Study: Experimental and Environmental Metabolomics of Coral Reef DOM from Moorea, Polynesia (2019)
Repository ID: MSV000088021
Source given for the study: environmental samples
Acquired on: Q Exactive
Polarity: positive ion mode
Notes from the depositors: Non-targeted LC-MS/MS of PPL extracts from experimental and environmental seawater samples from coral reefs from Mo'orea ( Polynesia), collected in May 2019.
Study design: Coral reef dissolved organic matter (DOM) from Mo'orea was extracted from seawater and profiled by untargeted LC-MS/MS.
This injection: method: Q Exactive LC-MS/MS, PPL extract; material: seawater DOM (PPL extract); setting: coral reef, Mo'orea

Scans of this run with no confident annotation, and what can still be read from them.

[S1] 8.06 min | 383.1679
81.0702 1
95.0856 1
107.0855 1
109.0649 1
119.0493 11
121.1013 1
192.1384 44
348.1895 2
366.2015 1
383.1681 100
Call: The ion is C17H28NaO8+. Another ion of the same compound would help confirm this.

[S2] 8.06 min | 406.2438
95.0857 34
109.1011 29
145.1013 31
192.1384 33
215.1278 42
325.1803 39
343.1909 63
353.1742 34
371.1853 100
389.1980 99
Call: The ion is C19H36NO8+. This scan alone may not settle the call.
Peak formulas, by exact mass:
  95.0857 = C7H11+
  109.1011 = C8H13+
  145.1013 = C11H13+
  192.1384 = C12H18NO+
  215.1278 = C11H19O4+ (loss of C8H17NO4)

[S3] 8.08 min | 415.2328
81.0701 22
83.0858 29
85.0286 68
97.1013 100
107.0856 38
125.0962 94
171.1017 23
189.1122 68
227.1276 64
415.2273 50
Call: C21H35O8+; most likely C21H34O8 as [M+H]+. No structure assigned.
Peak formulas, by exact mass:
  81.0701 = C6H9+
  83.0858 = C6H11+
  85.0286 = C4H5O2+
  97.1013 = C7H13+
  107.0856 = C8H11+
  125.0962 = C8H13O+
  171.1017 = C9H15O3+
  189.1122 = C9H17O4+
  227.1276 = C12H19O4+ (loss of C9H16O4)

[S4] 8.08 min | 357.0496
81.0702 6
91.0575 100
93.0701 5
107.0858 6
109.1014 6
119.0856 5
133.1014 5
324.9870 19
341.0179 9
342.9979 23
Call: Ranked ion formulas (unconfirmed): C15H18ClN2O2S2+ 0.83. The first would be C15H17ClN2O2S2 as [M+H]+. Under C15H18ClN2O2S2+: peaks explained: 341.0179 C14H14ClN2O2S2+, 133.1014 C10H13+, 119.0856 C9H11+, 109.1014 C8H13+, 107.0858 C8H11+, 93.0701 C7H9+, 91.0575 C4H11S+, 81.0702 C6H9+. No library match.

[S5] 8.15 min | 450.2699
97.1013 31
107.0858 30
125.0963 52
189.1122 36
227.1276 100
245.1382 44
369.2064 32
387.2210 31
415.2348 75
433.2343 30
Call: Tentative composition C21H40NO9+.
Peak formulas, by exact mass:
  97.1013 = C7H13+
  107.0858 = C8H11+
  125.0963 = C8H13O+
  189.1122 = C9H17O4+
  227.1276 = C12H19O4+
  245.1382 = C12H21O5+

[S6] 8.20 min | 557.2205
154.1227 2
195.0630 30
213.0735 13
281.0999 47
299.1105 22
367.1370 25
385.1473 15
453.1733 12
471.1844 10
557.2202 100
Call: Likely CC(O)CC(=O)OC(C)CC(=O)OC(C)CC(=O)OC(C)CC(=O)OC(C)CC(=O)OC(C)CC(=O)O (C24H38O13, [M+Na]+). Class: Carboxylic acids and derivatives.
Candidates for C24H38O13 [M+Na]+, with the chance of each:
  CC(O)CC(=O)OC(C)CC(=O)OC(C)CC(=O)OC(C)CC(=O)OC(C)CC(=O)OC(C)CC(=O)O, p=79%
  something else, p=21%
Peak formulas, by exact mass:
  195.0630 = C8H12NaO4+
  213.0735 = C8H14NaO5+
  281.0999 = C12H18NaO6+
  299.1105 = C12H20NaO7+
  367.1370 = C16H24NaO8+ (loss of C8H14O5)
  385.1473 = C16H26NaO9+ (loss of C8H12O4)
  453.1733 = C20H30NaO10+ (loss of C4H8O3)
  471.1844 = C20H32NaO11+ (loss of C4H6O2)
  557.2202 = C24H38NaO13+ precursor

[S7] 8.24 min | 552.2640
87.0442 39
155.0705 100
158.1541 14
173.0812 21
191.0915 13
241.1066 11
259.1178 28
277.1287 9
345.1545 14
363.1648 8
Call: Likely CC(O)CC(=O)OC(C)CC(=O)OC(C)CC(=O)OC(C)CC(=O)OC(C)CC(=O)OC(C)CC(=O)O (C24H38O13, [M+NH4]+). Class: Carboxylic acids and derivatives.
Candidates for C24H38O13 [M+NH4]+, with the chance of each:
  CC(O)CC(=O)OC(C)CC(=O)OC(C)CC(=O)OC(C)CC(=O)OC(C)CC(=O)OC(C)CC(=O)O, p=74%
  something else, p=26%
Peak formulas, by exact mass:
  87.0442 = C4H7O2+
  155.0705 = C8H11O3+
  158.1541 = C9H20NO+
  173.0812 = C8H13O4+
  191.0915 = C8H15O5+
  241.1066 = C12H17O5+
  259.1178 = C12H19O6+
  277.1287 = C12H21O7+
  345.1545 = C16H25O8+
  363.1648 = C16H27O9+ (loss of C8H15NO4)

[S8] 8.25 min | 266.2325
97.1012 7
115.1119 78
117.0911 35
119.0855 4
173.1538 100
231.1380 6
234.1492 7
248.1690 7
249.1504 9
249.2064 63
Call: [M+NH4]+ of C13H28O4; best candidate, uncertain: Tri(propylene glycol) butyl ether, CCCCOCC(C)OCC(C)OCC(C)O. Class: Organooxygen compounds.
Candidates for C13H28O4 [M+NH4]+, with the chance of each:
  Tri(propylene glycol) butyl ether, CCCCOCC(C)OCC(C)OCC(C)O, p=68%
  3-[3-(3-butoxypropoxy)propoxy]propan-1-ol, CCCCOCCCOCCCOCCCO, p=8%
  something else, p=24%
Peak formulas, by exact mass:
  97.1012 = C7H13+ (loss of C6H19NO4)
  115.1119 = C7H15O+ (loss of C6H17NO3)
  117.0911 = C6H13O2+ (loss of C7H19NO2)
  119.0855 = C9H11+ (loss of C4H21NO4)
  173.1538 = C10H21O2+ (loss of C3H11NO2)
  249.2064 = C13H29O4+ (loss of NH3)

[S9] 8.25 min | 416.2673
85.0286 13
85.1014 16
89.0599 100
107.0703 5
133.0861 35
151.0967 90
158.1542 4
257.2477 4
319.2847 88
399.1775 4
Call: Tentatively 2-[2-(2-dodecoxyethoxy)ethoxy]ethyl hydrogen sulfate, CCCCCCCCCCCCOCCOCCOCCOS(=O)(=O)O or a related isomer (C18H38O7S, [M+NH4]+).
Candidates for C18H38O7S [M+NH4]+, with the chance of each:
  2-[2-(2-dodecoxyethoxy)ethoxy]ethyl hydrogen sulfate, CCCCCCCCCCCCOCCOCCOCCOS(=O)(=O)O, p=47%
  something else, p=53%
Peak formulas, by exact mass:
  85.0286 = C4H5O2+
  85.1014 = C6H13+
  89.0599 = C4H9O2+
  107.0703 = C4H11O3+
  133.0861 = C6H13O3+
  151.0967 = C6H15O4+
  158.1542 = C9H20NO+
  257.2477 = C16H33O2+ (loss of C2H9NO5S)
  319.2847 = C18H39O4+ (loss of H3NO3S)

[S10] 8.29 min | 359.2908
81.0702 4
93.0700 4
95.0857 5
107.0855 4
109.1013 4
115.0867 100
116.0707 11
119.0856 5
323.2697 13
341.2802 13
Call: Tentatively 3-hydroxytetradecanoyl ornithine, CCCCCCCCCCCC(O)CC(=O)NC(CCCN)C(=O)O or a related isomer (C19H38N2O4, [M+H]+). Class: Carboxylic acids and derivatives.
Candidates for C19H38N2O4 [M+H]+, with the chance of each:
  3-hydroxytetradecanoyl ornithine, CCCCCCCCCCCC(O)CC(=O)NC(CCCN)C(=O)O, p=69%
  something else, p=31%
Peak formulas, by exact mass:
  81.0702 = C6H9+
  95.0857 = C7H11+
  107.0855 = C8H11+
  115.0867 = C5H11N2O+
  116.0707 = C5H10NO2+
  119.0856 = C9H11+
  323.2697 = C19H35N2O2+ (loss of 2 H2O)
  341.2802 = C19H37N2O3+ (loss of H2O)

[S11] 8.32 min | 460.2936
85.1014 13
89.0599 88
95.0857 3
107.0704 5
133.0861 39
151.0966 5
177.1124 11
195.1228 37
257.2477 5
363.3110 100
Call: Likely CCCCCCCCCCCCOCCOCCOCCOCCOS(=O)(=O)O or a close isomer (C20H42O8S, [M+NH4]+). Class: Organic sulfuric acids and derivatives.
Candidates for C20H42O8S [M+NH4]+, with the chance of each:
  CCCCCCCCCCCCOCCOCCOCCOCCOS(=O)(=O)O, p=74%
  something else, p=26%
Peak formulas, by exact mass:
  85.1014 = C6H13+
  89.0599 = C4H9O2+
  107.0704 = C4H11O3+
  133.0861 = C6H13O3+
  151.0966 = C6H15O4+
  177.1124 = C8H17O4+
  195.1228 = C8H19O5+
  257.2477 = C16H33O2+
  363.3110 = C20H43O5+ (loss of H3NO3S)

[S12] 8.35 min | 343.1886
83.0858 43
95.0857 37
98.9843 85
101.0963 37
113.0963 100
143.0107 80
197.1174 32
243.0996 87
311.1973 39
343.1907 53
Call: By mass alone: 113.0963 C7H13O+, 101.0963 C6H13O+, 95.0857 C7H11+, 83.0858 C6H11+. Ranked ion formulas (unconfirmed): C14H32O7P+ 0.49; C19H28NaO4+ 0.17. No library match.

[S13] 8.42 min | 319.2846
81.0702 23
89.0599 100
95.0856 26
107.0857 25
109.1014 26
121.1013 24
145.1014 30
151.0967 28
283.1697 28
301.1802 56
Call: The ion is C18H39O4+. This scan alone may not settle the call.

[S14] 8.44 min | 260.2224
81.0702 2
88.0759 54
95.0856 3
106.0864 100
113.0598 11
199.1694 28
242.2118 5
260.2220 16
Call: Likely N,N-bis(2-hydroxyethyl)decanamide, CCCCCCCCCC(=O)N(CCO)CCO (C14H29NO3, [M+H]+). Class: Fatty Acyls.
Candidates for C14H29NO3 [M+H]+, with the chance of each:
  N,N-bis(2-hydroxyethyl)decanamide, CCCCCCCCCC(=O)N(CCO)CCO, p=77%
  something else, p=23%
Peak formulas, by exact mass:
  88.0759 = C4H10NO+ (loss of C10H20O2)
  106.0864 = C4H12NO2+ (*N(CCO)CCO)
  113.0598 = C6H9O2+ (loss of C8H21NO)
  199.1694 = C12H23O2+ (loss of C2H7NO)
  242.2118 = C14H28NO2+ (loss of H2O)
  260.2220 = C14H30NO3+ precursor

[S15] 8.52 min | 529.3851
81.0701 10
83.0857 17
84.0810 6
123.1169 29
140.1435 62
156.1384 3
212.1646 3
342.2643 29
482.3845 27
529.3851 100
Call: Tentative composition C28H53N2O7+.
Peak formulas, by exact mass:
  81.0701 = C6H9+
  83.0857 = C6H11+
  84.0810 = C5H10N+
  123.1169 = C9H15+
  140.1435 = C9H18N+
  156.1384 = C9H18NO+
  212.1646 = C12H22NO2+
  342.2643 = C19H36NO4+ (loss of C9H17NO3)
  529.3851 = C28H53N2O7+ precursor

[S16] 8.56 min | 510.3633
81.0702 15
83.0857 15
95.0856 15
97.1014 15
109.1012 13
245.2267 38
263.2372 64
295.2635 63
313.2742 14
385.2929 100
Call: By mass alone: 109.1012 C8H13+, 97.1014 C7H13+, 95.0856 C7H11+, 83.0857 C6H11+, 81.0702 C6H9+. No confident formula. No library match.

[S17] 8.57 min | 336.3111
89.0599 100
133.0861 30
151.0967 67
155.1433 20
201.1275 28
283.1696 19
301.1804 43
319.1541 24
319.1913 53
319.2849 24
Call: Likely Triethylene Glycol Monododecyl Ether, CCCCCCCCCCCCOCCOCCOCCO or a close isomer (C18H38O4, [M+NH4]+). Class: Organooxygen compounds.
Candidates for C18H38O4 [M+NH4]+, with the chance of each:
  Triethylene Glycol Monododecyl Ether, CCCCCCCCCCCCOCCOCCOCCO, p=19%
  something else, p=81%
Peak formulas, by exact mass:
  151.0967 = C6H15O4+ (loss of C12H27N)
  155.1433 = C10H19O+ (loss of C8H23NO3)
  319.2849 = C18H39O4+ (loss of NH3)

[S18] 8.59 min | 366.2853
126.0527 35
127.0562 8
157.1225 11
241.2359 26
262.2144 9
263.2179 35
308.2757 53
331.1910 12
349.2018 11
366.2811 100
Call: By mass alone: 157.1225 C9H17O2+. No confident formula. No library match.

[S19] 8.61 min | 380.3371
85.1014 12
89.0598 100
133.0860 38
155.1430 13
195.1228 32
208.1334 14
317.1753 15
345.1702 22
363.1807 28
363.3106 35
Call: Likely 3,6,9,12-Tetraoxatetracosan-1-ol, CCCCCCCCCCCCOCCOCCOCCOCCO or a close isomer (C20H42O5, [M+NH4]+).
Candidates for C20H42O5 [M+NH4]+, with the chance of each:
  3,6,9,12-Tetraoxatetracosan-1-ol, CCCCCCCCCCCCOCCOCCOCCOCCO, p=36%
  something else, p=64%
Peak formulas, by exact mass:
  85.1014 = C6H13+
  155.1430 = C10H19O+
  195.1228 = C8H19O5+ (loss of C12H27N)
  363.3106 = C20H43O5+ (loss of NH3)

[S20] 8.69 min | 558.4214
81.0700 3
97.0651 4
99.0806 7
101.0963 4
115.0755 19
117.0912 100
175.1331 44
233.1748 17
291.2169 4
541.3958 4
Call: [M+NH4]+ of C27H56O10; best candidate, uncertain: PPG (9), CC(O)COC(C)COC(C)COC(C)COC(C)COC(C)COC(C)COC(C)COC(C)CO. Class: Organooxygen compounds.
Candidates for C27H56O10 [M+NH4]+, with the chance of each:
  PPG (9), CC(O)COC(C)COC(C)COC(C)COC(C)COC(C)COC(C)COC(C)COC(C)CO, p=66%
  something else, p=34%
Peak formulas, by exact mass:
  99.0806 = C6H11O+
  101.0963 = C6H13O+
  115.0755 = C6H11O2+
  117.0912 = C6H13O2+
  175.1331 = C9H19O3+
  233.1748 = C12H25O4+
  291.2169 = C15H31O5+
  541.3958 = C27H57O10+ (loss of NH3)

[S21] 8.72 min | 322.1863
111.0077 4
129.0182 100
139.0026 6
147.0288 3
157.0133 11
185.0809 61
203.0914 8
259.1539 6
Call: Tentatively 1,3-Dibutyl citrate, CCCCOC(=O)CC(O)(CC(=O)OCCCC)C(=O)O or a related isomer (C14H24O7, [M+NH4]+). Class: Carboxylic acids and derivatives.
Candidates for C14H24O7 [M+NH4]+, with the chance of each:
  1,3-Dibutyl citrate, CCCCOC(=O)CC(O)(CC(=O)OCCCC)C(=O)O, p=28%
  5-butoxy-3-butoxycarbonyl-3-hydroxy-5-oxopentanoic acid, CCCCOC(=O)CC(O)(CC(=O)O)C(=O)OCCCC, p=9%
  something else, p=63%
Peak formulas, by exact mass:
  111.0077 = C5H3O3+
  129.0182 = C5H5O4+ (loss of C9H23NO3)
  157.0133 = C6H5O5+ (loss of C8H23NO2)
  203.0914 = C9H15O5+ (loss of C5H13NO2)
  259.1539 = C13H23O5+ (loss of CH5NO2)

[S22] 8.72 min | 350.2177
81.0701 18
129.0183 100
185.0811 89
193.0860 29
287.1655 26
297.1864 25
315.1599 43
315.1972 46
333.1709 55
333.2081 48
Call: C16H32NO7+; most likely C16H28O7 as [M+NH4]+. No structure assigned. This scan alone may not settle the call.
Peak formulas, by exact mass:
  81.0701 = C6H9+
  129.0183 = C5H5O4+
  185.0811 = C9H13O4+ (loss of C7H19NO3)

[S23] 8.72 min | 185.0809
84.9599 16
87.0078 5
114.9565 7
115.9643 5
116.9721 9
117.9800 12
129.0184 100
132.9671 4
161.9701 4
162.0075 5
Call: C9H13O4+; most likely C9H12O4 as [M+H]+. No structure assigned. This scan alone may not settle the call.
Peak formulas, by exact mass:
  87.0078 = C3H3O3+ (loss of C6H10O)
  129.0184 = C5H5O4+ (loss of C4H8)

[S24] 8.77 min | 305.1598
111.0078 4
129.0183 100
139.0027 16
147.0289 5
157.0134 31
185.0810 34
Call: Tentatively 1,3-Dibutyl citrate, CCCCOC(=O)CC(O)(CC(=O)OCCCC)C(=O)O or a related isomer (C14H24O7, [M+H]+). Class: Carboxylic acids and derivatives.
Peak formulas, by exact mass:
  111.0078 = C5H3O3+ (loss of C9H22O4)
  129.0183 = C5H5O4+ (loss of C9H20O3)
  147.0289 = C5H7O5+ (loss of C9H18O2)
  157.0134 = C6H5O5+ (loss of C8H20O2)
  185.0810 = C9H13O4+ (loss of C5H12O3)

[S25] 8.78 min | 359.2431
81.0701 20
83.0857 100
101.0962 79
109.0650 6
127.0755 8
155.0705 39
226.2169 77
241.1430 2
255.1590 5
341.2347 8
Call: C19H35O6+; most likely C19H34O6 as [M+H]+. No structure assigned.
Peak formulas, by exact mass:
  81.0701 = C6H9+
  83.0857 = C6H11+
  101.0962 = C6H13O+
  109.0650 = C7H9O+
  127.0755 = C7H11O2+
  155.0705 = C8H11O3+
  255.1590 = C14H23O4+ (loss of C5H12O2)

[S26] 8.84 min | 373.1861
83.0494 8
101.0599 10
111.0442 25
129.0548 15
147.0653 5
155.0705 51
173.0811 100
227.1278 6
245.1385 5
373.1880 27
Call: C18H29O8+; most likely C18H28O8 as [M+H]+. No structure assigned.
Candidates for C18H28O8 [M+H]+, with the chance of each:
  O=C1CCCCC(=O)OCCOC(=O)CCCCC(=O)OCCCCO1 (in silico), p=12%
  O=C1CCCCC(=O)OCCCCOC(=O)CCC(=O)OCCCCO1 (in silico), p=3%
  something else, p=85%
Peak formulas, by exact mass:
  83.0494 = C5H7O+
  101.0599 = C5H9O2+
  111.0442 = C6H7O2+
  129.0548 = C6H9O3+
  147.0653 = C6H11O4+
  155.0705 = C8H11O3+
  173.0811 = C8H13O4+
  227.1278 = C12H19O4+ (loss of C6H10O4)
  245.1385 = C12H21O5+ (loss of C6H8O3)
  373.1880 = C18H29O8+ precursor

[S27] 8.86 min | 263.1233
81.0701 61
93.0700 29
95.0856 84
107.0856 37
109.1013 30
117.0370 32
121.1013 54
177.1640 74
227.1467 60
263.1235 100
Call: Tentative composition C13H24ClOS+.
Peak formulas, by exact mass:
  81.0701 = C6H9+ (loss of C7H15ClOS)
  93.0700 = C7H9+ (loss of C6H15ClOS)
  95.0856 = C7H11+ (loss of C6H13ClOS)
  107.0856 = C8H11+ (loss of C5H13ClOS)
  109.1013 = C8H13+ (loss of C5H11ClOS)
  117.0370 = C5H9OS+ (loss of C8H15Cl)
  121.1013 = C9H13+ (loss of C4H11ClOS)
  177.1640 = C13H21+ (loss of H3ClOS)
  227.1467 = C13H23OS+ (loss of HCl)
  263.1235 = C13H24ClOS+ precursor

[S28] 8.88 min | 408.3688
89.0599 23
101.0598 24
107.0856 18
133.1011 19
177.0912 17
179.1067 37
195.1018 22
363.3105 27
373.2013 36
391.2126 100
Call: Tentative composition C22H50NO5+. The call may need more than this one scan.

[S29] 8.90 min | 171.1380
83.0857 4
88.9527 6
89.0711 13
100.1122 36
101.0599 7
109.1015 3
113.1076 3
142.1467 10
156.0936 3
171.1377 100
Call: C10H19O2+; most likely C10H18O2 as [M+H]+. No structure assigned.

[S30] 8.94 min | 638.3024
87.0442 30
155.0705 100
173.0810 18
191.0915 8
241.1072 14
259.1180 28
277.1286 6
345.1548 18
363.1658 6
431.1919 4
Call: Likely CC(O)CC(=O)OC(C)CC(=O)OC(C)CC(=O)OC(C)CC(=O)OC(C)CC(=O)OC(C)CC(=O)OC(C)CC(=O)O (C28H44O15, [M+NH4]+). Class: Carboxylic acids and derivatives.
Candidates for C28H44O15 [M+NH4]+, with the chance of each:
  CC(O)CC(=O)OC(C)CC(=O)OC(C)CC(=O)OC(C)CC(=O)OC(C)CC(=O)OC(C)CC(=O)OC(C)CC(=O)O, p=75%
  something else, p=25%
Peak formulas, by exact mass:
  87.0442 = C4H7O2+
  155.0705 = C8H11O3+
  173.0810 = C8H13O4+
  191.0915 = C8H15O5+
  241.1072 = C12H17O5+
  259.1180 = C12H19O6+
  277.1286 = C12H21O7+
  345.1548 = C16H25O8+
  363.1658 = C16H27O9+
  431.1919 = C20H31O10+

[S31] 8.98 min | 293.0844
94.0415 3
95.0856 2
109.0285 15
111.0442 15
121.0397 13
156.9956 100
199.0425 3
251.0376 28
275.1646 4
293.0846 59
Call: [M+H]+ of C15H16O4S; best candidate, uncertain: 4-((4-Isopropoxyphenyl)sulfonyl)phenol, CC(C)Oc1ccc(S(=O)(=O)c2ccc(O)cc2)cc1. Class: Benzene and substituted derivatives.
Candidates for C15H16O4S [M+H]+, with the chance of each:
  4-((4-Isopropoxyphenyl)sulfonyl)phenol, CC(C)Oc1ccc(S(=O)(=O)c2ccc(O)cc2)cc1, p=52%
  something else, p=48%
Peak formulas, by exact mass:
  109.0285 = C6H5O2+ (loss of C9H12O2S)
  111.0442 = C6H7O2+ (loss of C9H10O2S)
  156.9956 = C6H5O3S+ (loss of C9H12O)
  251.0376 = C12H11O4S+ (loss of C3H6)
  293.0846 = C15H17O4S+ precursor

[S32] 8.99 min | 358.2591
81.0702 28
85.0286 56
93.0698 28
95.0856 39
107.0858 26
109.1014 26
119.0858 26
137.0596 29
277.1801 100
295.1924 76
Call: C19H36NO5+; most likely C19H32O5 as [M+NH4]+. No structure assigned.
Peak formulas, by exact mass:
  81.0702 = C6H9+
  85.0286 = C4H5O2+
  93.0698 = C7H9+
  95.0856 = C7H11+
  107.0858 = C8H11+
  109.1014 = C8H13+
  119.0858 = C9H11+
  137.0596 = C8H9O2+
  277.1801 = C17H25O3+ (loss of C2H11NO2)

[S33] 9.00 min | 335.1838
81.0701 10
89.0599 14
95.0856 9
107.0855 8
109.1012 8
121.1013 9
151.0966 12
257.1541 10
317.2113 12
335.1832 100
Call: C17H28NaO5+; most likely C17H28O5 as [M+Na]+. No structure assigned. Another ion of the same compound would help confirm this.
Peak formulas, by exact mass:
  81.0701 = C6H9+
  95.0856 = C7H11+
  107.0855 = C8H11+
  109.1012 = C8H13+
  121.1013 = C9H13+
  151.0966 = C6H15O4+ (loss of C11H13NaO)
  257.1541 = C17H21O2+ (loss of H7NaO3)
  335.1832 = C17H28NaO5+ precursor

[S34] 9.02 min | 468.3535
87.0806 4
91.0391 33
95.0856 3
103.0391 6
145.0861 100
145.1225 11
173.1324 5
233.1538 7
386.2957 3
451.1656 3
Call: Tentative composition C23H50NO8+. Another ion of the same compound would help confirm this.
Peak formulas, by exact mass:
  91.0391 = C3H7O3+
  103.0391 = C4H7O3+
  145.0861 = C7H13O3+
  145.1225 = C8H17O2+
  173.1324 = C13H17+
  233.1538 = C15H21O2+
